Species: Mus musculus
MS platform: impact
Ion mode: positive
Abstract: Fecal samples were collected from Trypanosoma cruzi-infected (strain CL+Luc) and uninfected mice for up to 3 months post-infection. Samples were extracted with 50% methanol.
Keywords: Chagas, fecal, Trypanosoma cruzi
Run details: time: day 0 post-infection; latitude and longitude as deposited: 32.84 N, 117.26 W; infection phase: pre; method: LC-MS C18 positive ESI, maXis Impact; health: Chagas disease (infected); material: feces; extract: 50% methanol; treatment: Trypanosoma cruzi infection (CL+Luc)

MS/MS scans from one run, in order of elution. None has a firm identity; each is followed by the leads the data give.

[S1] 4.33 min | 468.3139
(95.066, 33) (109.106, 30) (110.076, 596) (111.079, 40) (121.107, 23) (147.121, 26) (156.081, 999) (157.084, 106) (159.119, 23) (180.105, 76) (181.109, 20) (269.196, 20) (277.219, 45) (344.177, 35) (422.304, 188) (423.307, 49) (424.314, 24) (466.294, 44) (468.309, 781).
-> Best ion formula, uncertain: C24H42N3O6+. A better scan would help confirm this. Estimated probability 0.76.
Fragment ions: m/z 156.081 C11H10N+; m/z 277.219 C18H29O2+; m/z 422.304 C23H40N3O4+ (CH2O2 lost); m/z 468.309 precursor

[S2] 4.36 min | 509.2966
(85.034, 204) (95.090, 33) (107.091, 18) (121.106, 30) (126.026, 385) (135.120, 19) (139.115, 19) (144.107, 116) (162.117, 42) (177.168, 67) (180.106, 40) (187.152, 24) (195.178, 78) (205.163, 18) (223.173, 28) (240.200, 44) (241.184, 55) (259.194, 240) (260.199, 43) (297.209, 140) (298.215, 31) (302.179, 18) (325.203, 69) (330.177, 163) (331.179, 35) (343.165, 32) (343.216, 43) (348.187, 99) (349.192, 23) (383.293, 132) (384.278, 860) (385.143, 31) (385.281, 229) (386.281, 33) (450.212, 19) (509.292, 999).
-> Best ion formula, uncertain: C23H45N2O8S+. A better scan would help confirm this. Estimated probability 0.69.
Fragment ions: m/z 180.106 C7H18NO2S+; m/z 297.209 C17H29O4+; m/z 325.203 C18H29O5+; m/z 330.177 C16H28NO4S+; m/z 343.216 C18H31O6+; m/z 348.187 C16H30NO5S+; m/z 383.293 C21H39N2O4+; m/z 384.278 C21H38NO5+; m/z 509.292 precursor
Ranked candidates for C23H44N2O8S [M+H]+: C[N+](C)(C)CC(CC(=O)[O-])OC(=O)CCCCCCCCCCCCC(=O)NCCS(=O)(=O)O (in silico) (14%); not listed (86%)

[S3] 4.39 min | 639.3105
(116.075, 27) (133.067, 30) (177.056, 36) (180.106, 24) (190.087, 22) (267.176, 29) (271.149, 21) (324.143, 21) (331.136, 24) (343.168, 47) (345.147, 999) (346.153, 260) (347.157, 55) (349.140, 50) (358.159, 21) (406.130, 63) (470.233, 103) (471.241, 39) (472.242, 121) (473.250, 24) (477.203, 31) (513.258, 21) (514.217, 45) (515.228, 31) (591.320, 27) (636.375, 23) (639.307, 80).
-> Best ion formula, uncertain: C33H43N4O9+. A better scan would help confirm this. Estimated probability 0.71.
Fragment ions: m/z 472.242 C32H30N3O+; m/z 514.217 C26H32N3O8+; m/z 639.307 precursor

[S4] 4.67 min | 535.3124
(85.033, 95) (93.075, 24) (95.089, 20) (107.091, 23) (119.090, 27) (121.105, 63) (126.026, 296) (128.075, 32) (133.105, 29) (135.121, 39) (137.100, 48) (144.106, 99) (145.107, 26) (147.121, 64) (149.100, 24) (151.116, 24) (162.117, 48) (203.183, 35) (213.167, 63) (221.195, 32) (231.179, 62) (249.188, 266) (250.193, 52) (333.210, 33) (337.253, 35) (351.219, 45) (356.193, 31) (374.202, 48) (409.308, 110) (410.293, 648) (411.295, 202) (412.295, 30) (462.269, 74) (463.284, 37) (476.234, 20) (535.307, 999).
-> Best ion formula, uncertain: C25H47N2O8S+. A better scan would help confirm this. Estimated probability 0.73.
Fragment ions: m/z 119.090 C6H15S+; m/z 133.105 C7H17S+; m/z 147.121 C8H19S+; m/z 203.183 C12H27S+; m/z 231.179 C13H27OS+; m/z 333.210 C17H33O4S+; m/z 356.193 C18H30NO4S+; m/z 374.202 C18H32NO5S+; m/z 409.308 C23H41N2O4+; m/z 535.307 precursor
Ranked candidates for C25H46N2O8S [M+H]+: C[N+](C)(C)CC(CC(=O)[O-])OC(=O)CCCCCCCC=CCCCCCC(=O)NCCS(=O)(=O)O (in silico) (14%); not listed (86%)

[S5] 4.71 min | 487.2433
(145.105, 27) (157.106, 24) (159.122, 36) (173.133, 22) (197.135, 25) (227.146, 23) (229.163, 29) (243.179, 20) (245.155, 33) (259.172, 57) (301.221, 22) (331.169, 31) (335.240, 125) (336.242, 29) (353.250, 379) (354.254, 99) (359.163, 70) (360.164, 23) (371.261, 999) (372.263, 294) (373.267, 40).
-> Best ion formula, uncertain: C24H39O8S+. A better scan would help confirm this. Estimated probability 0.70.
Fragment ions: m/z 335.240 C21H35OS+; m/z 353.250 C21H37O2S+; m/z 371.261 C21H39O3S+
Ranked candidates for C24H38O8S [M+H]+: CC(CCC(=O)O)C1CCC2C3C(OS(=O)(=O)O)CC4CC(=O)CCC4(C)C3CC(O)C12C (22%); not listed (78%)

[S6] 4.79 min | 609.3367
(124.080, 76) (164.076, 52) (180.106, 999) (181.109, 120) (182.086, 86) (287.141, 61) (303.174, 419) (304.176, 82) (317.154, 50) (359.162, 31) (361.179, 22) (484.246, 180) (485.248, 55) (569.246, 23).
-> Ion C33H45N4O7+, likely [M+H]+ of C33H44N4O7; structure open.

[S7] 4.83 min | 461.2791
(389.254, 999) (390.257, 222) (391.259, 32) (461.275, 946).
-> Best ion formula, uncertain: C21H42NaO9+. A better scan would help confirm this. Estimated probability 0.61.
Ranked candidates for C21H42O9 [M+Na]+: CC(O)COC(C)COC(C)COC(C)COC(C)COC(C)COCCC(=O)O (13%); CC(O)COC(C)COC(C)COC(C)COC(C)COC(C)COC(C)C(=O)O (in silico) (6%); not listed (81%)

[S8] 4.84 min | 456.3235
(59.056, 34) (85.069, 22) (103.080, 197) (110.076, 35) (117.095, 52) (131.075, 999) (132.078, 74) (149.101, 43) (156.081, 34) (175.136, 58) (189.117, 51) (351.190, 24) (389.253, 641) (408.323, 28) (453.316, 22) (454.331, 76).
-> Best ion formula, uncertain: C21H46NO9+. A better scan would help confirm this. Estimated probability 0.64.
Fragment ions: m/z 389.253 C20H37O7+ (CH9NO2 lost)

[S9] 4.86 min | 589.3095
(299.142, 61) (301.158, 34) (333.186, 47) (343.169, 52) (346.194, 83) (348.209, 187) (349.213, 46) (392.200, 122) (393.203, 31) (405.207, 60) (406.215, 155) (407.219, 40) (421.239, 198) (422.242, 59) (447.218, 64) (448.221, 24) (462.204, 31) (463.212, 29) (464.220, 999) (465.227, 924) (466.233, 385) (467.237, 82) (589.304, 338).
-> Ion C33H41N4O6+, likely [M+H]+ of C33H40N4O6; structure open. Class: Tetrapyrroles and derivatives. Estimated probability 0.87.
Fragment ions: m/z 299.142 C17H19N2O3+; m/z 333.186 C23H25O2+; m/z 346.194 C22H24N3O+; m/z 348.209 C22H26N3O+; m/z 406.215 C24H28N3O3+; m/z 447.218 C28H31O5+; m/z 464.220 C26H30N3O5+; m/z 465.227 C28H33O6+; m/z 589.304 precursor
Ranked candidates for C33H40N4O6 [M+H]+: CC=C1C(=CC2=NC(=Cc3[nH]c(CC4NC(=O)C(CC)=C4C)c(C)c3CCC(=O)O)C(CCC(=O)O)=C2C)NC(=O)C1C (in silico) (13%); not listed (87%)

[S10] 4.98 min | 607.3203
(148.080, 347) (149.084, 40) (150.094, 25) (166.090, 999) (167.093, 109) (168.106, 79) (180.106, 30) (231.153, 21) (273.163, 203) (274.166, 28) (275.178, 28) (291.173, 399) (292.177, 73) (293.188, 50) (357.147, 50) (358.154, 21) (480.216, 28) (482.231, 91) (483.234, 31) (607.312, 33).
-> Ion C33H43N4O7+, likely [M+H]+ of C33H42N4O7; structure open.

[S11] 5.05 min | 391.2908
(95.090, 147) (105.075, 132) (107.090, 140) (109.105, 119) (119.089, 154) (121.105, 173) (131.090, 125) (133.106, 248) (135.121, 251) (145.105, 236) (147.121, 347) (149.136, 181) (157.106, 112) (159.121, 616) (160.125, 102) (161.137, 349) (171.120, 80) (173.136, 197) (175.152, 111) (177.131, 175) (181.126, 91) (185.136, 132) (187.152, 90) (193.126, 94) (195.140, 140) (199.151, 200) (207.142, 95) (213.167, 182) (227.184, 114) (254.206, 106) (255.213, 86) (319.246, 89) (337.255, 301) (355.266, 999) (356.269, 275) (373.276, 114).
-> Candidate ion formulas, none certain: C21H43O4S+ (74% of fragment height).

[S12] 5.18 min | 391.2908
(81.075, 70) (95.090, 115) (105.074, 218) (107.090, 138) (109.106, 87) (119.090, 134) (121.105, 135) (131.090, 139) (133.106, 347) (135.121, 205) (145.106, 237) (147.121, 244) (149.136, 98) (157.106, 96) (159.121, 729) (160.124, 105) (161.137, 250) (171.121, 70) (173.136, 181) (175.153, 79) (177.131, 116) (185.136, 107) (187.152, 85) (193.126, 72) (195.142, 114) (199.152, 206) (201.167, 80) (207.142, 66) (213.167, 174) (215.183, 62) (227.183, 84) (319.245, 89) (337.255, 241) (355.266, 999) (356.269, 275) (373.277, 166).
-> Candidate ion formulas, none certain: C21H43O4S+ (79% of fragment height).

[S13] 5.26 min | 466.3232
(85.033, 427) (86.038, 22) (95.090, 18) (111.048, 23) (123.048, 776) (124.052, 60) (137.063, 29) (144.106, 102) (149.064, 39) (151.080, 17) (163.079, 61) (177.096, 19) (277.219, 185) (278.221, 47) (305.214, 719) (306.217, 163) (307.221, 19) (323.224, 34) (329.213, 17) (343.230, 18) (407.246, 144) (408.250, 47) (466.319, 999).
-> The ion is C26H44NO6+.

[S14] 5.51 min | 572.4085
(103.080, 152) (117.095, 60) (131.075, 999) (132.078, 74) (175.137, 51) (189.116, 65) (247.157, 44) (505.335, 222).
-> Best ion formula, uncertain: C27H58NO11+. A better scan would help confirm this. Estimated probability 0.54.
Fragment ions: m/z 247.157 C12H23O5+; m/z 505.335 C26H49O9+ (CH9NO2 lost)

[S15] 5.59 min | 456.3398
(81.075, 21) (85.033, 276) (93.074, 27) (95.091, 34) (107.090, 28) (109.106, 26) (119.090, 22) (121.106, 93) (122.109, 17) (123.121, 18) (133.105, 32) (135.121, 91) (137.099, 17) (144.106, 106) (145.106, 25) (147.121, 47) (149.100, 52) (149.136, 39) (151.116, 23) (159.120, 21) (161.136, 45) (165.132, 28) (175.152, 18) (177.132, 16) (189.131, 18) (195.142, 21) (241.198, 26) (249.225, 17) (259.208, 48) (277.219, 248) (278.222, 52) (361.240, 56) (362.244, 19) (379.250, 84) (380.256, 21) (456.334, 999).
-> Best ion formula, uncertain: C25H46NO6+.

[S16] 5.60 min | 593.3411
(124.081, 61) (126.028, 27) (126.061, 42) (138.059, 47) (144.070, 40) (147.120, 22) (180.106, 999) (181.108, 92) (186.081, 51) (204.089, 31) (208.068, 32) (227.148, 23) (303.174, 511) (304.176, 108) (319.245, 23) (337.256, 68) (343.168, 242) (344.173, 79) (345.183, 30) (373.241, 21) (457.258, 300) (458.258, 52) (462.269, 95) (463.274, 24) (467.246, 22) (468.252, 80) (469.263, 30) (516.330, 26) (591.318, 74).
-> The ion is C33H45N4O6+. A better scan would help confirm this.
